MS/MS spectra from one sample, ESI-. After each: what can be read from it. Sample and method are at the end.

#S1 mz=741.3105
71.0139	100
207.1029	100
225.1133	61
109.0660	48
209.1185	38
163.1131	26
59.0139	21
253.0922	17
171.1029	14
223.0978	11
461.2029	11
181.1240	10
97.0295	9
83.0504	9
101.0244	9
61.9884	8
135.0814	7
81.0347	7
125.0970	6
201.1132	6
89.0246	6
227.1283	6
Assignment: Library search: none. Ranked ion formulas (unconfirmed): C39H49O14- (score 0.15, explains 97%). By mass alone: 171.1029 C9H15O3-, 163.1131 C11H15O-, 135.0814 C9H11O-, 109.0660 C7H9O-, 101.0244 C4H5O3-, 97.0295 C5H5O2-, 89.0246 C3H5O3-, 83.0504 C5H7O-, 81.0347 C5H5O-, 71.0139 C3H3O2-, 59.0139 C2H3O2-. CE 27.5.

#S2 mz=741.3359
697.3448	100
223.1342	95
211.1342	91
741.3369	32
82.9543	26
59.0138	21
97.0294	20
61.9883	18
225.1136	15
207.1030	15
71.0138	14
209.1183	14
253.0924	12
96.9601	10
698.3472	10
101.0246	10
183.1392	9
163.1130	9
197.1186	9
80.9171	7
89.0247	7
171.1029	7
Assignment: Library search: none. No formula scored well. By mass alone: 171.1029 C9H15O3-, 163.1130 C11H15O-, 101.0246 C4H5O3-, 97.0294 C5H5O2-, 89.0247 C3H5O3-, 71.0138 C3H3O2-, 59.0138 C2H3O2-. CE 27.5.

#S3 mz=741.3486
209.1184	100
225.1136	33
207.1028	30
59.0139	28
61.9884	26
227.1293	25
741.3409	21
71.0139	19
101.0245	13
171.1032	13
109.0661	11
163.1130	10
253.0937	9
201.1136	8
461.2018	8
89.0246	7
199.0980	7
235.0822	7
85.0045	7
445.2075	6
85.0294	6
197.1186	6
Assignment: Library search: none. No formula scored well. By mass alone: 171.1032 C9H15O3-, 163.1130 C11H15O-, 109.0661 C7H9O-, 101.0245 C4H5O3-, 89.0246 C3H5O3-, 85.0294 C4H5O2-, 71.0139 C3H3O2-, 59.0139 C2H3O2-. CE 27.5.

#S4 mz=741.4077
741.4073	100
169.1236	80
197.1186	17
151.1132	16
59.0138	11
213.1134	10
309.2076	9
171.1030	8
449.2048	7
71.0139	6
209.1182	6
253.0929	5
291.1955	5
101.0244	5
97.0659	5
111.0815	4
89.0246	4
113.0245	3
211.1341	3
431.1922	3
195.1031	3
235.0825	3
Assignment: C38H61O14-; most likely C38H62O14 as [M-H]-. No structure assigned. CE 27.5.
Peaks: 59.0138 = C2H3O2-; 71.0139 = C3H3O2-; 89.0246 = C3H5O3-; 97.0659 = C6H9O-; 101.0244 = C4H5O3-; 111.0815 = C7H11O-; 113.0245 = C5H5O3-; 151.1132 = C10H15O-; 169.1236 = C10H17O2-; 171.1030 = C9H15O3-; 197.1186 = C11H17O3-; 209.1182 = C12H17O3-; 211.1341 = C12H19O3-; 213.1134 = C11H17O4-; 253.0929 = C9H17O8-; 309.2076 = C18H29O4-; 431.1922 = C20H31O10-; 449.2048 = C20H33O11-; 741.4073 = C38H61O14- precursor

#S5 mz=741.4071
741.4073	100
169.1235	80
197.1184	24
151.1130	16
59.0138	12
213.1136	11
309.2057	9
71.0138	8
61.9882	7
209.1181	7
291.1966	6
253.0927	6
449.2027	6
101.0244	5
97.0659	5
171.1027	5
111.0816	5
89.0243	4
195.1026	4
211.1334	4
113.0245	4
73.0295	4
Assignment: C38H61O14-; most likely C38H62O14 as [M-H]-. No structure assigned. CE 27.5.
Peaks: 59.0138 = C2H3O2-; 71.0138 = C3H3O2-; 73.0295 = C3H5O2-; 89.0243 = C3H5O3-; 97.0659 = C6H9O-; 101.0244 = C4H5O3-; 111.0816 = C7H11O-; 113.0245 = C5H5O3-; 151.1130 = C10H15O-; 169.1235 = C10H17O2-; 171.1027 = C9H15O3-; 195.1026 = C11H15O3-; 197.1184 = C11H17O3-; 209.1181 = C12H17O3-; 211.1334 = C12H19O3-; 213.1136 = C11H17O4-; 253.0927 = C9H17O8-; 291.1966 = C18H27O3-; 449.2027 = C20H33O11-; 741.4073 = C38H61O14- precursor

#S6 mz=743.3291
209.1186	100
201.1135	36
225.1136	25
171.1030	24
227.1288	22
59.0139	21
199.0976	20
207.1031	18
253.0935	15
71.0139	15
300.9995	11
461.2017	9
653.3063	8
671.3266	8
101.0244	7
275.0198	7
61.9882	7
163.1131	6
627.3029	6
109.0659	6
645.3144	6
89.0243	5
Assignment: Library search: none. Ranked ion formulas (unconfirmed): C39H51O14- (score 0.78, explains 93%). The first would be C39H52O14 as [M-H]-. If C39H51O14-: fragments: 627.3029 C31H47O13-, 461.2017 C21H33O11-, 275.0198 C13H7O7-, 253.0935 C9H17O8-, 227.1288 C12H19O4-, 225.1136 C12H17O4-, 209.1186 C12H17O3-, 207.1031 C12H15O3-, 201.1135 C10H17O4-, 199.0976 C10H15O4-, 171.1030 C9H15O3-, 163.1131 C11H15O-, 109.0659 C7H9O-, 101.0244 C4H5O3-, 89.0243 C3H5O3-, 71.0139 C3H3O2-, 59.0139 C2H3O2-. CE 27.5.

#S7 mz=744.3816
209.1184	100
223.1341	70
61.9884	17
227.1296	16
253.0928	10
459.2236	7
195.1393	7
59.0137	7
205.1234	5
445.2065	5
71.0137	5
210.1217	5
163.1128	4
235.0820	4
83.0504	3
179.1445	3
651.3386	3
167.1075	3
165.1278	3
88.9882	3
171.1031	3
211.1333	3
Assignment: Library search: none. No formula scored well. By mass alone: 71.0137 C3H3O2-, 59.0137 C2H3O2-. CE 27.5.

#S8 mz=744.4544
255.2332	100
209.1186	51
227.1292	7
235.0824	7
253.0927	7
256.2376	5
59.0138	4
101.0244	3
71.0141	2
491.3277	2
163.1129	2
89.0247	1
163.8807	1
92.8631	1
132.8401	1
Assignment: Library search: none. Ranked ion formulas (unconfirmed): C38H66NO13- (score 0.85, explains 86%). If C38H66NO13-: assigned ions: 255.2332 C16H31O2-, 253.0927 C9H17O8-, 235.0824 C9H15O7-, 227.1292 C12H19O4-, 209.1186 C12H17O3-. CE 27.5.

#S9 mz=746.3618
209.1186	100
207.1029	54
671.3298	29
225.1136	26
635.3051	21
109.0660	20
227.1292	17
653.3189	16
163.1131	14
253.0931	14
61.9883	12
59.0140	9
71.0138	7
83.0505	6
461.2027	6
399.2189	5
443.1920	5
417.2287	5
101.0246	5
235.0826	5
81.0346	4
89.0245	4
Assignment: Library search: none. Ranked ion formulas (unconfirmed): C35H56NO16- (score 0.74, explains 94%). If C35H56NO16-: main product ions: 671.3298 C33H51O14-, 653.3189 C33H49O13-, 461.2027 C21H33O11-, 443.1920 C21H31O10-, 417.2287 C24H33O6-, 399.2189 C24H31O5-, 253.0931 C9H17O8-, 235.0826 C9H15O7-, 227.1292 C12H19O4-, 225.1136 C12H17O4-, 209.1186 C12H17O3-, 207.1029 C12H15O3-, 163.1131 C11H15O-, 109.0660 C7H9O-, 101.0246 C4H5O3-, 83.0505 C5H7O-, 71.0138 C3H3O2-, 59.0140 C2H3O2-. Neutral losses: C2H5NO2 to 671.3298. CE 27.5.

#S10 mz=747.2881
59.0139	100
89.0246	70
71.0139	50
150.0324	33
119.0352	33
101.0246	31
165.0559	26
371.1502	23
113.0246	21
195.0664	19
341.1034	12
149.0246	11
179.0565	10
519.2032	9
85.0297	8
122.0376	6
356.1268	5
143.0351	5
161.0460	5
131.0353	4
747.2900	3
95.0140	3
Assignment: Tentative composition C37H47O16-. CE 27.5.
Peaks: 59.0139 = C2H3O2-; 71.0139 = C3H3O2-; 85.0297 = C4H5O2-; 89.0246 = C3H5O3-; 101.0246 = C4H5O3-; 113.0246 = C5H5O3-; 119.0352 = C4H7O4-; 143.0351 = C6H7O4-; 149.0246 = C8H5O3-; 150.0324 = C8H6O3-•; 161.0460 = C6H9O5-; 165.0559 = C9H9O3-; 179.0565 = C6H11O6-; 195.0664 = C10H11O4-; 341.1034 = C19H17O6-; 371.1502 = C21H23O6-; 519.2032 = C30H31O8-; 747.2900 = C37H47O16- precursor

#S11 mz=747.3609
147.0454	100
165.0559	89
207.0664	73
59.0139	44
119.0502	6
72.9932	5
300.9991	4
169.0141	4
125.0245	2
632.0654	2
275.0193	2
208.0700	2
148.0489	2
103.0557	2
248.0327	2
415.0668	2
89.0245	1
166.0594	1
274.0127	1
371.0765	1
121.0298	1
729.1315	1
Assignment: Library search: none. Ranked ion formulas (unconfirmed): C39H55O14- (score 0.77, explains 90%). The first would be C39H56O14 as [M-H]-. If C39H55O14-: fragment formulas: 207.0664 C11H11O4-, 165.0559 C9H9O3-, 147.0454 C9H7O2-, 119.0502 C8H7O-, 72.9932 C2HO3-, 59.0139 C2H3O2-. CE 27.5.

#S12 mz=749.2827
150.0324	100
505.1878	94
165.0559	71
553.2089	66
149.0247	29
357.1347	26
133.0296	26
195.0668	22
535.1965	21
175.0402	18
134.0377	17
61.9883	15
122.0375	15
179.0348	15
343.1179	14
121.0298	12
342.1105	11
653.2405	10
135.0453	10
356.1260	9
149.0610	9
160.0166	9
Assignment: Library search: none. Ranked ion formulas (unconfirmed): C40H45O14- (score 0.47, explains 96%). CE 27.5.

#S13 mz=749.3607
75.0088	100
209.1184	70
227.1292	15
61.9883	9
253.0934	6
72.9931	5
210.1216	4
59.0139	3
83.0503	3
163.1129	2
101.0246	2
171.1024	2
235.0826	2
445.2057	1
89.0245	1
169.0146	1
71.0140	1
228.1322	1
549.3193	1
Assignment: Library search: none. Ranked ion formulas (unconfirmed): C36H53N4O13- (score 0.15, explains 98%). By mass alone: 75.0088 C2H3O3-, 72.9931 C2HO3-. CE 27.5.

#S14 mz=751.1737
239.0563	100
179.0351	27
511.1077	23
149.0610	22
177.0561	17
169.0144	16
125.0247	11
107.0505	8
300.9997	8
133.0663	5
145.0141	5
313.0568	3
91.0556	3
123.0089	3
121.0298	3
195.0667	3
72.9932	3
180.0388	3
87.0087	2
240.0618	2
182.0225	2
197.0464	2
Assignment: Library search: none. No formula scored well. By mass alone: 125.0247 C6H5O3-, 107.0505 C7H7O-. CE 27.5.

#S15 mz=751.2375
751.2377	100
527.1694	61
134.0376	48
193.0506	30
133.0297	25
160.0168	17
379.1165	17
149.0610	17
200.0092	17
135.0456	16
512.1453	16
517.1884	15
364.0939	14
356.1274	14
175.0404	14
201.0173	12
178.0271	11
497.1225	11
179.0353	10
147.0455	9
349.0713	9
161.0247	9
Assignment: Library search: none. Ranked ion formulas (unconfirmed): C35H44O16P- (score 0.54, explains 100%). The first would be C35H45O16P as [M-H]-. If C35H44O16P-: assigned ions: 527.1694 C24H32O11P-, 517.1884 C30H29O8-, 497.1225 C22H26O11P-, 379.1165 C15H24O9P-, 201.0173 C4H10O7P-, 193.0506 C10H9O4-, 179.0353 C9H7O4-, 175.0404 C10H7O3-, 161.0247 C9H5O3-, 149.0610 C9H9O2-, 147.0455 C9H7O2-, 135.0456 C8H7O2-, 133.0297 C8H5O2-. CE 27.5.

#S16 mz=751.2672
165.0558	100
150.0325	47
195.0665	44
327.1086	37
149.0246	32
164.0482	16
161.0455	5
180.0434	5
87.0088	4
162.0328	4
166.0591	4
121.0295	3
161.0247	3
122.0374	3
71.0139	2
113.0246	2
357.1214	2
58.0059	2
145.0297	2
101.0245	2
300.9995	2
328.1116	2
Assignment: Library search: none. Ranked ion formulas (unconfirmed): C32H47O20- (score 0.87, explains 95%); C45H39N2O9- (score 0.08, explains 100%). The first would be C32H48O20 as [M-H]-. If C32H47O20-: main product ions: 327.1086 C15H19O8-, 195.0665 C10H11O4-, 165.0558 C9H9O3-, 161.0455 C6H9O5-, 149.0246 C8H5O3-, 87.0088 C3H3O3-. CE 27.5.

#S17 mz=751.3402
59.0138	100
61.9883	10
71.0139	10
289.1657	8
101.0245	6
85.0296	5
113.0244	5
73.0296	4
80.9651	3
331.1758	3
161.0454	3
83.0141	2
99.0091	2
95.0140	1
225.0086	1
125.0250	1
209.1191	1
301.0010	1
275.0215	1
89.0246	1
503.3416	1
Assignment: Tentative composition C34H55O18-. CE 27.5.
Peaks: 59.0138 = C2H3O2-; 71.0139 = C3H3O2-; 73.0296 = C3H5O2-; 85.0296 = C4H5O2-; 101.0245 = C4H5O3-; 113.0244 = C5H5O3-; 289.1657 = C14H25O6-

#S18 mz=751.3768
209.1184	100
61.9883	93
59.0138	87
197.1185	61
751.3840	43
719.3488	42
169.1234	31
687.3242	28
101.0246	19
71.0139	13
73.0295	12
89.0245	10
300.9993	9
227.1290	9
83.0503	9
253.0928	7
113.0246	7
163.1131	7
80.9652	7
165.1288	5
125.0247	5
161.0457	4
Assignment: Tentative composition C35H59O17-. CE 27.5.
Peaks: 59.0138 = C2H3O2-; 71.0139 = C3H3O2-; 73.0295 = C3H5O2-; 83.0503 = C5H7O-; 89.0245 = C3H5O3-; 101.0246 = C4H5O3-; 113.0246 = C5H5O3-; 125.0247 = C6H5O3-; 161.0457 = C6H9O5-; 163.1131 = C11H15O-; 165.1288 = C11H17O-; 169.1234 = C10H17O2-; 197.1185 = C11H17O3-; 209.1184 = C12H17O3-; 227.1290 = C12H19O4-; 253.0928 = C9H17O8-; 687.3242 = C33H51O15-; 719.3488 = C34H55O16-; 751.3840 = C35H59O17- precursor

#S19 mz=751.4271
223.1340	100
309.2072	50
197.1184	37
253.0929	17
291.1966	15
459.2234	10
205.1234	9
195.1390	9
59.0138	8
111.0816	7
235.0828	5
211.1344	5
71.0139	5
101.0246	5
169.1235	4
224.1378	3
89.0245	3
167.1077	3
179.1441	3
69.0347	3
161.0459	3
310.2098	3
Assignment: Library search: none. Ranked ion formulas (unconfirmed): C40H63O13- (score 0.81, explains 97%). The first would be C40H64O13 as [M-H]-. If C40H63O13-: assigned ions: 459.2234 C22H35O10-, 309.2072 C18H29O4-, 291.1966 C18H27O3-, 253.0929 C9H17O8-, 235.0828 C9H15O7-, 223.1340 C13H19O3-, 211.1344 C12H19O3-, 205.1234 C13H17O2-, 197.1184 C11H17O3-, 195.1390 C12H19O2-, 111.0816 C7H11O-, 101.0246 C4H5O3-, 71.0139 C3H3O2-, 59.0138 C2H3O2-. CE 27.5.

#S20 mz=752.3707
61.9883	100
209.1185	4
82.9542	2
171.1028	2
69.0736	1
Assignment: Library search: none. Ranked ion formulas (unconfirmed): C34H58NO17- (score 0.77, explains 84%). CE 27.5.

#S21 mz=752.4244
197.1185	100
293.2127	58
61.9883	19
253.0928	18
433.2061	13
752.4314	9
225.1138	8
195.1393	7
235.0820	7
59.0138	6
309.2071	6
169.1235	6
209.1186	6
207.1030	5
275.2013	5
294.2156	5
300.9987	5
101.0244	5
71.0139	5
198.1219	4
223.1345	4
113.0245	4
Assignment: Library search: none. No formula scored well. By mass alone: 169.1235 C10H17O2-, 59.0138 C2H3O2-. CE 27.5.

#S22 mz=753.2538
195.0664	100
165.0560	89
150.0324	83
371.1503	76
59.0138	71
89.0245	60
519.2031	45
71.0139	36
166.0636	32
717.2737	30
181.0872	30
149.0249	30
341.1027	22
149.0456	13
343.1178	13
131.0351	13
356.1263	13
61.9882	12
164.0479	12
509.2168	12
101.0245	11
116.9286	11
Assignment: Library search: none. Ranked ion formulas (unconfirmed): C42H41O13- (score 0.29, explains 92%). By mass alone: 101.0245 C4H5O3-, 89.0245 C3H5O3-, 71.0139 C3H3O2-, 59.0138 C2H3O2-. Often a marker: 89.0245 (lactate); isomers are possible. CE 27.5.

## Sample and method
Organism listed for the study: Stachyurus yunnanensis
Instrument: Q Exactive
Project: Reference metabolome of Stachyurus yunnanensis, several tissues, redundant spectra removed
